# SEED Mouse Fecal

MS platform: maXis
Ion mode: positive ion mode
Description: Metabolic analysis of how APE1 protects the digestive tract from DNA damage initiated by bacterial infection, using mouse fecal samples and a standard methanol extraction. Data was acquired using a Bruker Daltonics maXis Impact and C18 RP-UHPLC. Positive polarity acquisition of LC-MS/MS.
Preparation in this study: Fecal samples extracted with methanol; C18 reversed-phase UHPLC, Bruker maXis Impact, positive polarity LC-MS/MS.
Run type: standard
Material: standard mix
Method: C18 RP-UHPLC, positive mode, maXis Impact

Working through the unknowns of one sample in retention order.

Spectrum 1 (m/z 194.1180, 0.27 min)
  192.138 [47]
  136.048 [90]
  135.044 [999] C8H7O2+ (C3H9N lost)
  133.067 [42]
  127.941 [48]
  107.050 [486] C7H7O+ (C4H9NO lost)
  105.069 [261] C8H9+ (C3H7NO2 lost)
Call: Best ion formula, uncertain: C11H16NO2+.

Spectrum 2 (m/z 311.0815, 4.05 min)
  311.081 [156] precursor
  245.104 [85] C12H13N4O2+ (H2O2S lost)
  230.080 [46]
  218.023 [84] C6H8N3O4S+ (C6H7N lost)
  173.060 [85]
  157.080 [74]
  156.077 [999] C6H10N3O2+
  156.012 [358] C6H6NO2S+
  155.069 [59]
  154.061 [100] C6H8N3O2+
  127.051 [44] C5H7N2O2+
  108.045 [420] C6H6NO+
  92.050 [226] C6H6N+
Call: Likely Sulfadimethoxine, COc1cc(NS(=O)(=O)c2ccc(N)cc2)nc(OC)n1 (C12H14N4O4S, [M+H]+). Class: Benzene and substituted derivatives.
Chance of each structure for C12H14N4O4S [M+H]+: Sulfadimethoxine, COc1cc(NS(=O)(=O)c2ccc(N)cc2)nc(OC)n1 (0.79); sulphamoprine, COc1cc(OC)nc(NS(=O)(=O)c2ccc(N)cc2)n1 (0.09); Sulfadoxine, COc1ncnc(NS(=O)(=O)c2ccc(N)cc2)c1OC (0.05); other (0.07)

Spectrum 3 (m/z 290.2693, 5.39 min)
  290.269 [229] precursor
  272.256 [60] C16H34NO2+ (H2O lost)
  243.252 [89]
  242.248 [999] C15H32NO+ (CH4O2 lost)
  228.234 [66] C14H30NO+ (C2H6O2 lost)
  118.088 [88]
  88.076 [212] C4H10NO+
Call: Ion C16H36NO3+, likely [M+H]+ of C16H35NO3; structure open. Class: Organonitrogen compounds.
Chance of each structure for C16H35NO3 [M+H]+: N,N-bis(2-hydroxyethyl)dodecan-1-amine oxide, CCCCCCCCCCCC[N+]([O-])(CCO)CCO (0.46); other (0.54)

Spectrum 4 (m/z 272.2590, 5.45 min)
  272.256 [123] precursor
  256.263 [89]
  255.252 [150]
  254.248 [999] C16H32NO+ (H2O lost)
  137.097 [57] C9H13O+
  118.084 [42]
  100.078 [125]
  86.059 [108] C4H8NO+
  70.066 [43] C4H8N+
Call: Ion C16H34NO2+, likely [M+H]+ of C16H33NO2; structure open.
Chance of each structure for C16H33NO2 [M+H]+: CCCCCCCCCCCCN1CCOC(O)C1 (in silico) (0.11); other (0.89)

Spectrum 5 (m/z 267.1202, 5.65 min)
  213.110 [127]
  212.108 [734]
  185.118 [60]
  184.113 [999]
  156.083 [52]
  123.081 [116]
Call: Best ion formula, uncertain: C12H20NaO5+. This spectrum alone may not be enough to confirm it. Much of the strong signal is not assigned to this ion.

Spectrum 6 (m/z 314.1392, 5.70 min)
  269.101 [154]
  268.097 [999] C16H14NO3+ (C2H6O lost)
  212.107 [102] C14H14NO+
  184.112 [42] C13H14N+
Call: Likely Coumarin 314, CCOC(=O)c1cc2cc3c4c(c2oc1=O)CCCN4CCC3 (C18H19NO4, [M+H]+). Class: Coumarins and derivatives.
Chance of each structure for C18H19NO4 [M+H]+: Coumarin 314, CCOC(=O)c1cc2cc3c4c(c2oc1=O)CCCN4CCC3 (0.89); other (0.11)

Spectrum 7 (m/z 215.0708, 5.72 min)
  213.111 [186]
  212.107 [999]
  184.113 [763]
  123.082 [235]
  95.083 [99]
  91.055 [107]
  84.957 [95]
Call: Low-mass fragments fit 91.055 C7H7+. No confident formula. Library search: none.

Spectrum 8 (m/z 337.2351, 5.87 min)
  337.234 [999] precursor
  335.216 [115]
  335.175 [54]
  277.178 [68] C15H26NaO3+ (C3H8O lost)
  277.136 [68]
  161.096 [59] C11H13O+
  157.019 [52]
  129.051 [67] C4H10NaO3+
  123.079 [103]
  123.043 [56]
Call: Best ion formula, uncertain: C18H34NaO4+. This scan alone may not settle the call.

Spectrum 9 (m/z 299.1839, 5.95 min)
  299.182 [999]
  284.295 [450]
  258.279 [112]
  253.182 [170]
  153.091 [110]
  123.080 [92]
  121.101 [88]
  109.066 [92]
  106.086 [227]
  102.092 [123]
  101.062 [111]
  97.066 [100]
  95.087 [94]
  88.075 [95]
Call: Best ion formula, uncertain: C16H27O5+.

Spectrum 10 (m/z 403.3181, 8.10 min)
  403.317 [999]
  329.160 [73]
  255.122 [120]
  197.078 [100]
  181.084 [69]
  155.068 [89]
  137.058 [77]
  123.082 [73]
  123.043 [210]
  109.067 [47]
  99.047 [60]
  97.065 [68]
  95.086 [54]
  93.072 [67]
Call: Low-mass fragments fit 95.086 C7H11+, 93.072 C7H9+. No confident formula. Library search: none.

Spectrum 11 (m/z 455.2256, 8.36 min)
  455.228 [328] precursor
  295.151 [393]
  267.122 [469]
  237.108 [405]
  235.133 [268]
  221.115 [274]
  209.081 [309]
  193.084 [475]
  181.084 [442]
  179.067 [306]
  165.053 [337]
  137.059 [294]
  123.042 [999]
  95.086 [261] C7H11+
Call: Best ion formula, uncertain: C21H36NaO9+. This spectrum alone may not be enough to confirm it.

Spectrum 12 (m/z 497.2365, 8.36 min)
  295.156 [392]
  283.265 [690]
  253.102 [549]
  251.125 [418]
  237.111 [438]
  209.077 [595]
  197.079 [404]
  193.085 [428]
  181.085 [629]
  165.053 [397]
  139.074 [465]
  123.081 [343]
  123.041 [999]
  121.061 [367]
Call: No confident formula. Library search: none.

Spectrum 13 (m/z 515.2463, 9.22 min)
  513.507 [309]
  512.501 [674]
  283.264 [999] C18H35O2+
  267.121 [311]
  257.266 [261]
  256.264 [749]
  255.121 [252]
  237.110 [352]
  209.079 [247]
  197.078 [364]
  195.100 [319]
  181.083 [441]
  137.057 [407]
  123.041 [563]
Call: Best ion formula, uncertain: C23H40NaO11+. This scan alone may not settle the call.

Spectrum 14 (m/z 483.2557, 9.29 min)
  483.254 [329] precursor
  481.242 [239]
  295.151 [329]
  267.119 [246]
  237.108 [402]
  223.096 [254]
  221.114 [279] C11H18NaO3+
  209.078 [336]
  181.085 [444]
  137.059 [407]
  123.118 [224] C9H15+
  123.080 [230]
  123.042 [999]
  121.064 [291]
Call: Best ion formula, uncertain: C23H40NaO9+. This scan alone may not settle the call.

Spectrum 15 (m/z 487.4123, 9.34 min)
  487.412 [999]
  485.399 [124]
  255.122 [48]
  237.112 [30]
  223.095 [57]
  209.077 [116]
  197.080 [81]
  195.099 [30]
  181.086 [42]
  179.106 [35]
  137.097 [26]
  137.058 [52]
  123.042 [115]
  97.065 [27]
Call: No confident formula. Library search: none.

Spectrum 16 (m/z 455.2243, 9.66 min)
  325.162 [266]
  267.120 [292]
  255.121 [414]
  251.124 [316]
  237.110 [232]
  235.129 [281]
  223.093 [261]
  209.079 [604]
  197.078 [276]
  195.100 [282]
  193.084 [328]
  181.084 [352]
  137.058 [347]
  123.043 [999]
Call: Ion C21H36NaO9+, likely [M+Na]+ of C21H36O9; structure open. This scan alone may not settle the call.

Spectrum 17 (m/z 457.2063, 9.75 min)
  455.339 [287]
  455.226 [282]
  325.162 [329] C15H26NaO6+
  269.139 [300] C14H21O5+
  255.121 [529]
  237.110 [409]
  211.094 [300]
  209.079 [464]
  197.078 [420]
  193.084 [337]
  183.064 [318]
  181.083 [531]
  137.058 [516]
  123.042 [999]
Call: Ion C20H34NaO10+, likely [M+Na]+ of C20H34O10; structure open. This scan alone may not settle the call.

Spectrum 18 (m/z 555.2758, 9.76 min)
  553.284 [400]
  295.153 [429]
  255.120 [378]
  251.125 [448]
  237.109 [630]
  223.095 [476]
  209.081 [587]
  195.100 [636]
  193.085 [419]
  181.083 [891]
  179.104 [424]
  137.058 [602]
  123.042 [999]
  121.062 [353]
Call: Tentative formulas, best first: C26H44NaO11+, score 0.09. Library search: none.

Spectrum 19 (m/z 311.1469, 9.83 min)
  311.146 [211] precursor
  309.165 [131]
  309.130 [261]
  255.120 [124]
  251.124 [199]
  237.112 [171]
  221.111 [130]
  183.063 [272]
  181.083 [999]
  139.076 [122] C8H11O2+
  137.058 [134]
  123.081 [132]
  123.043 [311]
  111.080 [193] C7H11O+
Call: Best ion formula, uncertain: C14H24NaO6+. This spectrum alone may not be enough to confirm it.

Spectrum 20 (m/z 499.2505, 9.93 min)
  309.169 [257]
  293.137 [257] C14H22NaO5+
  255.122 [558]
  253.106 [500]
  237.111 [614]
  223.095 [268]
  209.078 [347]
  197.081 [331]
  195.101 [320]
  193.085 [362]
  181.083 [729]
  179.068 [259]
  137.057 [443]
  123.042 [999]
Call: Best ion formula, uncertain: C23H40NaO10+. This scan alone may not settle the call.

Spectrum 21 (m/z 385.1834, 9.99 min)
  385.179 [240]
  255.121 [978]
  237.108 [245]
  197.080 [392]
  195.100 [265]
  193.083 [290]
  183.064 [674]
  181.083 [567]
  179.071 [247]
  137.059 [262]
  125.021 [216] C4H6NaO3+
  123.082 [408]
  123.042 [999]
  121.063 [380]
Call: Best ion formula, uncertain: C17H30NaO8+.

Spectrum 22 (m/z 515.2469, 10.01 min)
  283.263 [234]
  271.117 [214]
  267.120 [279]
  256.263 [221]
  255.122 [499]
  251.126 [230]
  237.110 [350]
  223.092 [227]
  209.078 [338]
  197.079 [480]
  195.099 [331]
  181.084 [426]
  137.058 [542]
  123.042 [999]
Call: Best ion formula, uncertain: C21H35N6O9+. This spectrum alone may not be enough to confirm it.

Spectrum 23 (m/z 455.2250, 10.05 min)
  453.246 [289]
  453.208 [262]
  255.121 [317]
  253.108 [290] C13H17O5+
  251.124 [270]
  223.096 [288]
  209.080 [622]
  197.077 [360]
  195.101 [401]
  193.084 [277]
  183.064 [280]
  181.085 [365]
  137.058 [402]
  123.043 [999]
Call: Ion C21H36NaO9+, likely [M+Na]+ of C21H36O9; structure open. This scan alone may not settle the call.

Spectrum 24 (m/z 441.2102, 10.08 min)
  439.231 [309]
  255.121 [413]
  253.104 [304] C11H18NaO5+
  251.125 [315]
  237.109 [355]
  235.131 [349]
  209.080 [422]
  197.079 [351]
  195.099 [452]
  193.084 [426]
  181.084 [614]
  137.058 [344]
  123.042 [999]
  121.063 [344]
Call: Ion C20H34NaO9+, likely [M+Na]+ of C20H34O9; structure open. This scan alone may not settle the call.

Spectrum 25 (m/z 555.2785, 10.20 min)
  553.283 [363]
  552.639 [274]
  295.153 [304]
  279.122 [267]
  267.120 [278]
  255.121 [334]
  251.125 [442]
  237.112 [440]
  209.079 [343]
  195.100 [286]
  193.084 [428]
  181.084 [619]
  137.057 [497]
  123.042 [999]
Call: Tentative formulas, best first: C26H44NaO11+, score 0.09. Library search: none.

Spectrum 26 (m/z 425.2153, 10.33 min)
  425.213 [346] precursor
  423.235 [344]
  423.200 [430]
  295.152 [375]
  277.141 [301] C14H22NaO4+
  237.110 [657]
  223.094 [506]
  209.079 [471]
  195.100 [324]
  193.084 [396]
  183.062 [418]
  181.084 [567]
  137.057 [299]
  123.042 [999]
Call: Ion C20H34NaO8+, likely [M+Na]+ of C20H34O8; structure open. This scan alone may not settle the call.

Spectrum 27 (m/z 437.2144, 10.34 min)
  435.306 [170]
  435.241 [237]
  435.195 [195]
  307.150 [201] C15H24NaO5+
  265.103 [209] C12H18NaO5+
  251.126 [214]
  249.110 [216]
  237.106 [209]
  209.079 [387]
  193.084 [435]
  179.065 [215]
  137.059 [167]
  123.083 [212]
  123.042 [999]
Call: Ion C21H34NaO8+, likely [M+Na]+ of C21H34O8; structure open.

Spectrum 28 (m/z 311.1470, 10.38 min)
  311.146 [217] precursor
  309.166 [300]
  309.136 [298]
  253.140 [163]
  251.126 [189]
  237.110 [260]
  221.112 [172] C11H18NaO3+ (C3H6O3 lost)
  195.096 [154]
  193.083 [139]
  183.063 [379]
  181.083 [999]
  179.068 [212]
  123.081 [165]
  123.042 [477]
Call: Best ion formula, uncertain: C14H24NaO6+. This spectrum alone may not be enough to confirm it.

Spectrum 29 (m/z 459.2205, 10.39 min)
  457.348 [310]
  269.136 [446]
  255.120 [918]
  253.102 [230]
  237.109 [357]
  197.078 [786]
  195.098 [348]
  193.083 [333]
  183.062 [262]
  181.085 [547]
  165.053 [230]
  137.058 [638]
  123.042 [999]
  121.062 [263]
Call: Tentative formulas, best first: C20H36NaO10+, score 0.12. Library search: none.
